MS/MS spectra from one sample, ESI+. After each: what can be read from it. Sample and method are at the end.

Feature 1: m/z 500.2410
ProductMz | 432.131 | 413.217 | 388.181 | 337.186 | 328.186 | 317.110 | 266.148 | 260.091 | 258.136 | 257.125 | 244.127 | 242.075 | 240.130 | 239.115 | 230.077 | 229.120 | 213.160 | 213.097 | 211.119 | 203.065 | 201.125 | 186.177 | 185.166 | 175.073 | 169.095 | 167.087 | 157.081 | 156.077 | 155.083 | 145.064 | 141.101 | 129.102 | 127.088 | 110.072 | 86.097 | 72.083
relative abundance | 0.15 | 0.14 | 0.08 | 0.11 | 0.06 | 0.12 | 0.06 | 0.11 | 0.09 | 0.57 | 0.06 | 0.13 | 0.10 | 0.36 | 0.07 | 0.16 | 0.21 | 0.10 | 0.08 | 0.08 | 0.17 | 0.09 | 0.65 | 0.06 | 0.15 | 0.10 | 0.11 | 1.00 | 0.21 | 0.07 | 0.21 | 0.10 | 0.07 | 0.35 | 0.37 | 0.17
Fragments with one fitting formula: 156.077 C6H10N3O2+, 110.072 C5H8N3+, 86.097 C5H12N+. Possible markers: 110.072 (histidine immonium), 86.097 (leucine or isoleucine immonium). RT = 157 s

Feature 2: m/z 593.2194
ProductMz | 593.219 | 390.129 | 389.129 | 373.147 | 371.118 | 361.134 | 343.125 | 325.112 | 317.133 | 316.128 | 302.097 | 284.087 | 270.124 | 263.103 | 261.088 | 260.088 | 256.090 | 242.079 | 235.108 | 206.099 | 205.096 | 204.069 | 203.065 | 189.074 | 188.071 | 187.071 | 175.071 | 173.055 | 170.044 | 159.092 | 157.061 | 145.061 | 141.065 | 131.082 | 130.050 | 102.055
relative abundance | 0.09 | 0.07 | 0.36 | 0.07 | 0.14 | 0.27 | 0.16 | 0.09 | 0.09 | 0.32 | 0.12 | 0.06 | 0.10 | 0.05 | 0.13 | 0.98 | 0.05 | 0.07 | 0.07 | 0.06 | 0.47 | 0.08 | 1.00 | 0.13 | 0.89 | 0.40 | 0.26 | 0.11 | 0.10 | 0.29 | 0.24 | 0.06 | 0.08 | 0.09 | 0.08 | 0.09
Likely formula C25H32N6O11 ([M+H]+, ion C25H33N6O11+). RT = 164 s.
Candidates for C25H32N6O11 [M+H]+, with the chance of each: NC(CO)C(=O)NC(CC(=O)O)C(=O)NCC(=O)NC(CCC(=O)O)C(=O)NC(Cc1c[nH]c2ccccc12)C(=O)O (in silico) (0.12); CC(NC=O)C(=O)NC(CC(=O)O)C(=O)NC(CO)C(=O)NC(CO)C(=O)NC(Cc1c[nH]c2ccccc12)C(=O)O (in silico) (0.03); not listed (0.85)

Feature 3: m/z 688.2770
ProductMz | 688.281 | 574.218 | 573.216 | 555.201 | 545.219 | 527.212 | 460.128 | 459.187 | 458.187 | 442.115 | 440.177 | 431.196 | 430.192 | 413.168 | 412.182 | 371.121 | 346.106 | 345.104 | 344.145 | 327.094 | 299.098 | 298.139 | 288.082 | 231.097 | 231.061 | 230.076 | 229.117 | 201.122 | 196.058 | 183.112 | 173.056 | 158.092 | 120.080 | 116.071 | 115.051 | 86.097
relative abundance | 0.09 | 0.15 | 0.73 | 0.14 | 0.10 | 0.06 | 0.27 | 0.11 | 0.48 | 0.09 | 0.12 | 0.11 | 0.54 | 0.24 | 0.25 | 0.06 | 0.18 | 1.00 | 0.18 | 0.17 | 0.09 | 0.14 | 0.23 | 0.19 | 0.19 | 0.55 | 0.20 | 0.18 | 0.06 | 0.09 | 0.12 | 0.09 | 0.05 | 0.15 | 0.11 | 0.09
Fragments with one fitting formula: 173.056 C6H9N2O4+, 116.071 C5H10NO2+, 115.051 C4H7N2O2+. RT = 165 s

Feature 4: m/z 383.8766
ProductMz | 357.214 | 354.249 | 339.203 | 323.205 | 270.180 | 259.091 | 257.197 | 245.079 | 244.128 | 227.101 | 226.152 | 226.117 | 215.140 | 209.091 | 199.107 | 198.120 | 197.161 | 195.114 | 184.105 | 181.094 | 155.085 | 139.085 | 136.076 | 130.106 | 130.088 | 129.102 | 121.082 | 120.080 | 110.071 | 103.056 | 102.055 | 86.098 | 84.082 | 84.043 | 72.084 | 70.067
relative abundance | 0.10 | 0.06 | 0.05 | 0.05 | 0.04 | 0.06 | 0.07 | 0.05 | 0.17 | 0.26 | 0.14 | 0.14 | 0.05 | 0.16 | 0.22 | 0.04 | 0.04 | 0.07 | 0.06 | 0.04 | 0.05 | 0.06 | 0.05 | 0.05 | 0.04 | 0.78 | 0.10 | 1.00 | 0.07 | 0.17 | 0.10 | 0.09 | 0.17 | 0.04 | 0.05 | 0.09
Fragments with one fitting formula: 110.071 C5H8N3+, 102.055 C4H8NO2+. RT = 170 s

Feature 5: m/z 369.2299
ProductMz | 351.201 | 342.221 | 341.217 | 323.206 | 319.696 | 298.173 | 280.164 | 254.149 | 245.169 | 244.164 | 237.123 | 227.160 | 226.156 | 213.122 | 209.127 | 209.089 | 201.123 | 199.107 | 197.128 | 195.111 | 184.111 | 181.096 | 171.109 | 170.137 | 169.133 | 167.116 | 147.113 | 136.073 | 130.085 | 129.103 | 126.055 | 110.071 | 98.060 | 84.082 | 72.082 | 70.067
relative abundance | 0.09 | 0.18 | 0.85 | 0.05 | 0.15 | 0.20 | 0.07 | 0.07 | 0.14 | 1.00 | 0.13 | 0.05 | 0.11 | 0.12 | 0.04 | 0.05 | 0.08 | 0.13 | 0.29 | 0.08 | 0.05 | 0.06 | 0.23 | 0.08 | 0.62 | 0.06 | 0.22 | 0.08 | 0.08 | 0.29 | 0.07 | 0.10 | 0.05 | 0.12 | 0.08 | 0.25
Fragments with one fitting formula: 147.113 C6H15N2O2+, 110.071 C5H8N3+. RT = 172 s

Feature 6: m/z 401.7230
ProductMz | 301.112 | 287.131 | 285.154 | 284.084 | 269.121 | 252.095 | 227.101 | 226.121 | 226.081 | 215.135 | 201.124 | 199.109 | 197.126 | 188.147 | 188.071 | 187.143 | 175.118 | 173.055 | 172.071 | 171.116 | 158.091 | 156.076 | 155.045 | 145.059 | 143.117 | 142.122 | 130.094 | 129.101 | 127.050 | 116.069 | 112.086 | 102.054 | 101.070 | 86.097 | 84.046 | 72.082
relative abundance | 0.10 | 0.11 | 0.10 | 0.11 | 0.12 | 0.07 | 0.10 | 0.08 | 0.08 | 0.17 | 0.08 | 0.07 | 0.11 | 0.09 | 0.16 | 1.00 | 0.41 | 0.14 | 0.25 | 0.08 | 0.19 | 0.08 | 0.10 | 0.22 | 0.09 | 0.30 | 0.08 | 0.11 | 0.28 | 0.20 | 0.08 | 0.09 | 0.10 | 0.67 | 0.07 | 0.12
Fragments with one fitting formula: 155.045 C6H7N2O3+, 72.082 C4H10N+. RT = 173 s

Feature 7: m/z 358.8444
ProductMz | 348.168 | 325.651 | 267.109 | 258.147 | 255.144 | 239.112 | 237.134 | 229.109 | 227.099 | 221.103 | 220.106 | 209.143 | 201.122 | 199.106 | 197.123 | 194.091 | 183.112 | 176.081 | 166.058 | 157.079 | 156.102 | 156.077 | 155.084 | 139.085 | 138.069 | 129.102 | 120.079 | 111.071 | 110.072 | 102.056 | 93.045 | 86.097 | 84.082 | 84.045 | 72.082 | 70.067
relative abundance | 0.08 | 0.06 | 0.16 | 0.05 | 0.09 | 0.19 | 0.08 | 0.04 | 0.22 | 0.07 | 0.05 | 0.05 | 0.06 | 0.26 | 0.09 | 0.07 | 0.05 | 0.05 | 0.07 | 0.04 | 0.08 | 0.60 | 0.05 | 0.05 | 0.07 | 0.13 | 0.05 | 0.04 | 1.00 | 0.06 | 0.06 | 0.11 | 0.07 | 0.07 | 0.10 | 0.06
Fragments with one fitting formula: 156.102 C8H14NO2+, 156.077 C6H10N3O2+, 86.097 C5H12N+. RT = 174 s

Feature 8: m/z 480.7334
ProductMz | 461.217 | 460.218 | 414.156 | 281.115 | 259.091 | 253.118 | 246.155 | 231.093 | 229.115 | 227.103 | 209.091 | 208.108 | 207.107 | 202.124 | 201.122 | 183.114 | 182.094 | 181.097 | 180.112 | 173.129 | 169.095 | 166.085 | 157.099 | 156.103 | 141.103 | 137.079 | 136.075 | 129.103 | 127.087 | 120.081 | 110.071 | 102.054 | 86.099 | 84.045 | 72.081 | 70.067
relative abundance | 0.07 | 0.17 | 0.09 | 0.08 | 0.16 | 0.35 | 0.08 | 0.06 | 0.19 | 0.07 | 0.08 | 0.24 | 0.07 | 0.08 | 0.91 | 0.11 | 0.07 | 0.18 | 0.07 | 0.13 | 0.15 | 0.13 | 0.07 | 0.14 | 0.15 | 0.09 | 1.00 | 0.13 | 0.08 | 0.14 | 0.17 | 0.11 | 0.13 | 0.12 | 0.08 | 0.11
Fragments with one fitting formula: 156.103 C8H14NO2+, 120.081 C8H10N+, 110.071 C5H8N3+. Possible markers: 110.071 (histidine immonium). RT = 175 s

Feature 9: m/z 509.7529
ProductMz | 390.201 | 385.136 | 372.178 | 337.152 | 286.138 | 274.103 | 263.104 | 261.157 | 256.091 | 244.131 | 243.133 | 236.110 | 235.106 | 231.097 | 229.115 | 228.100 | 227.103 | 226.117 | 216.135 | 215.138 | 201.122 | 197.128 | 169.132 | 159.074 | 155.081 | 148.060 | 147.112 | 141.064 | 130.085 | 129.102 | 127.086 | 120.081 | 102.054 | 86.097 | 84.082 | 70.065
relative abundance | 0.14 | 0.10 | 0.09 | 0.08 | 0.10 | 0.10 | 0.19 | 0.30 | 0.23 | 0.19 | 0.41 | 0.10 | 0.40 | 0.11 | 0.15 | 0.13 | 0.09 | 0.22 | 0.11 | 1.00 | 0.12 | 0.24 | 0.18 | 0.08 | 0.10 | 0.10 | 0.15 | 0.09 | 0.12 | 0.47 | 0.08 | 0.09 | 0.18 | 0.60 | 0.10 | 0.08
Fragments with one fitting formula: 147.112 C6H15N2O2+, 120.081 C8H10N+, 86.097 C5H12N+. Possible markers: 86.097 (leucine or isoleucine immonium). RT = 180 s

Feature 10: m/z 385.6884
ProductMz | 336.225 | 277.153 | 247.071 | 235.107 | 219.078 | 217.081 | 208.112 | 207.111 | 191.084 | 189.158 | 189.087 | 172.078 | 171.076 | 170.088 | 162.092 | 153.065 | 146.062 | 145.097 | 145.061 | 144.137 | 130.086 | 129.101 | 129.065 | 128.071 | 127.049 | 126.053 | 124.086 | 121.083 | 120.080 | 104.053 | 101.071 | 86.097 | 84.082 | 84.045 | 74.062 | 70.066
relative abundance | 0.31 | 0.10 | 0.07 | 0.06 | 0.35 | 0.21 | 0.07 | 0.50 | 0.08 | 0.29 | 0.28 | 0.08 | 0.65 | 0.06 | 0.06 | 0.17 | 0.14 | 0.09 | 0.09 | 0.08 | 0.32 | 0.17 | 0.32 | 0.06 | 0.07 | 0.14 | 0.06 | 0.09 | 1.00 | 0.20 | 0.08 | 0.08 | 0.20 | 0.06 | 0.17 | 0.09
Fragments with one fitting formula: 130.086 C6H12NO2+, 120.080 C8H10N+, 84.082 C5H10N+. Possible markers: 120.080 (phenylalanine immonium), 84.082 (lysine or pipecolate immonium). RT = 183 s

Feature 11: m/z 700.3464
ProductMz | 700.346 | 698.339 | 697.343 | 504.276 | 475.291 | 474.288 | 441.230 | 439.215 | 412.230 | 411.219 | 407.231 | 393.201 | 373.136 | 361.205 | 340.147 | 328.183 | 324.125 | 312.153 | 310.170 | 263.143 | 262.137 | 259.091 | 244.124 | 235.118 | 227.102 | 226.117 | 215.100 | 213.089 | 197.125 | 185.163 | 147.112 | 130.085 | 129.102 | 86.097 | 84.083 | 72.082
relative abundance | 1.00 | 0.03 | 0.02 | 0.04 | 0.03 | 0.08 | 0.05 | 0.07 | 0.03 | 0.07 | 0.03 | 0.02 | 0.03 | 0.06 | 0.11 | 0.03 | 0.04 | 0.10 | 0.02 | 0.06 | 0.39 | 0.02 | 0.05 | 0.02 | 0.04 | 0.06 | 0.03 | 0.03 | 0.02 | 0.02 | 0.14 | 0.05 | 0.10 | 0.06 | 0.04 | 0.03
Fragments with one fitting formula: 86.097 C5H12N+. RT = 183 s

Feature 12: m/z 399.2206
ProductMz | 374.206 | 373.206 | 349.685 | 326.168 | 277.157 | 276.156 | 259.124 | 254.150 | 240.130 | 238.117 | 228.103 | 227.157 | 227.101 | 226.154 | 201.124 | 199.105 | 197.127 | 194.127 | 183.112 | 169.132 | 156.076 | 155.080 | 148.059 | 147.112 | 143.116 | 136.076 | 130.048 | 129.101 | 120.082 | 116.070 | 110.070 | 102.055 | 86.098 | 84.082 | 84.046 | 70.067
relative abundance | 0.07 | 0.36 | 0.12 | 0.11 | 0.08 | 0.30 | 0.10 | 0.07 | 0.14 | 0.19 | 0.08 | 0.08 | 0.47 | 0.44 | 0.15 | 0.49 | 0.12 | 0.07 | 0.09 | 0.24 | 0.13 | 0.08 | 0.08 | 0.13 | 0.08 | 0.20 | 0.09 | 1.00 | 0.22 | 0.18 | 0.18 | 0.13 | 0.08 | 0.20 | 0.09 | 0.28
Fragments with one fitting formula: 120.082 C8H10N+, 102.055 C4H8NO2+. Possible markers: 120.082 (phenylalanine immonium). RT = 185 s

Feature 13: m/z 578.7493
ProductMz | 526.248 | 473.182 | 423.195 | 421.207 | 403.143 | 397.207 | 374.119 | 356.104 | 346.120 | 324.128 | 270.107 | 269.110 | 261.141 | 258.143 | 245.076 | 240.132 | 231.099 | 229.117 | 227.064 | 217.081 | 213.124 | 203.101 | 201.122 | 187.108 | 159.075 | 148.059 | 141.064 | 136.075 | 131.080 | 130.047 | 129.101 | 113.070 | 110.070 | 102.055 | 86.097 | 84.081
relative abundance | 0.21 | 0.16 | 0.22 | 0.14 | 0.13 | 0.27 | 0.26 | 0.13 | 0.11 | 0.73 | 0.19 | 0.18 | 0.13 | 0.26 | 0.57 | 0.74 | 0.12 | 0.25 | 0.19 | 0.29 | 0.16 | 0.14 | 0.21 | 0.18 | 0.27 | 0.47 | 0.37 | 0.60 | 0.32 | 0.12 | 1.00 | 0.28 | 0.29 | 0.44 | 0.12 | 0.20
Fragments with one fitting formula: 102.055 C4H8NO2+, 86.097 C5H12N+, 84.081 C5H10N+. Possible markers: 84.081 (lysine or pipecolate immonium). RT = 185 s

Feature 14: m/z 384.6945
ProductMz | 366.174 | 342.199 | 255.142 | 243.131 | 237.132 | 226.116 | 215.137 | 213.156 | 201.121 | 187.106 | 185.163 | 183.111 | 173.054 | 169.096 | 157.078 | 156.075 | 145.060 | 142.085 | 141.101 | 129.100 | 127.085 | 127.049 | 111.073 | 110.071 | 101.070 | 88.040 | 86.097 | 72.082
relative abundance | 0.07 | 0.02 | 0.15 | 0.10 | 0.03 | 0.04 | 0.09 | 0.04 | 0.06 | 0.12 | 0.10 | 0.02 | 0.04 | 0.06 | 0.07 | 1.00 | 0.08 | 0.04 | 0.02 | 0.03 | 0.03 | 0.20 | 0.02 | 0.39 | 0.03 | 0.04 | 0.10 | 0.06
Fragments with one fitting formula: 110.071 C5H8N3+, 86.097 C5H12N+. Possible markers: 110.071 (histidine immonium). RT = 186 s

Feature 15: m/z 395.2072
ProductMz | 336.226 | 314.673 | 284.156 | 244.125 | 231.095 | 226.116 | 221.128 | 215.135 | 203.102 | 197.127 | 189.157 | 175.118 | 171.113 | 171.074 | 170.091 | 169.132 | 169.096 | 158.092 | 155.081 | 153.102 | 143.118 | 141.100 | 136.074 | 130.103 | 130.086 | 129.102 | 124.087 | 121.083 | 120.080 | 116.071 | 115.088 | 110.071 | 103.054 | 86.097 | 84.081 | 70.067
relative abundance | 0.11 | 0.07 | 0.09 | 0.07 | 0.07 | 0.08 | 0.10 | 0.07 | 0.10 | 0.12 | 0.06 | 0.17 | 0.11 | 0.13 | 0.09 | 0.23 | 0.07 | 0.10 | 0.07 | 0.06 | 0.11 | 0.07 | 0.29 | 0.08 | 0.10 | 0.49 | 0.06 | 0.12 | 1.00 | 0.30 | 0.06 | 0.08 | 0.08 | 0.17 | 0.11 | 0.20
Fragments with one fitting formula: 120.080 C8H10N+, 116.071 C5H10NO2+, 86.097 C5H12N+. Possible markers: 120.080 (phenylalanine immonium), 86.097 (leucine or isoleucine immonium). RT = 187 s

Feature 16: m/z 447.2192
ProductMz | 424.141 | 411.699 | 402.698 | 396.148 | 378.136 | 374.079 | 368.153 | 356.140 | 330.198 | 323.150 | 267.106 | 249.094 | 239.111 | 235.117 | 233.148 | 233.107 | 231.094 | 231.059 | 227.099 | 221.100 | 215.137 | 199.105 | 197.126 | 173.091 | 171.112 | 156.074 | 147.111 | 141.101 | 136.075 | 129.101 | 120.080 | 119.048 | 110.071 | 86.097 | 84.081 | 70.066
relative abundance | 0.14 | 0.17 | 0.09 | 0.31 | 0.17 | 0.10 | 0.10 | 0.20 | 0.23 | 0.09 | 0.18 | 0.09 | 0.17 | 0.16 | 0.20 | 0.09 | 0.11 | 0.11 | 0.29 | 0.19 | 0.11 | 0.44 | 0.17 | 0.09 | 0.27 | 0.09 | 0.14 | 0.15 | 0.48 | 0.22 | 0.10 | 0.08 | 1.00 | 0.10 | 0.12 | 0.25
Fragments with one fitting formula: 86.097 C5H12N+, 84.081 C5H10N+. RT = 188 s

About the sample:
Source given for the study: food metagenome
MS platform: maXis
Preparation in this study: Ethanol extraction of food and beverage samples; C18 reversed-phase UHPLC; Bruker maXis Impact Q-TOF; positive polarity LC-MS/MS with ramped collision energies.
Material: food and beverage
Method: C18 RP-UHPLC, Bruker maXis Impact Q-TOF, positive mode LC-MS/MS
Extract: ethanol
Project: Global Foodomics dataset 3500
Keywords: food
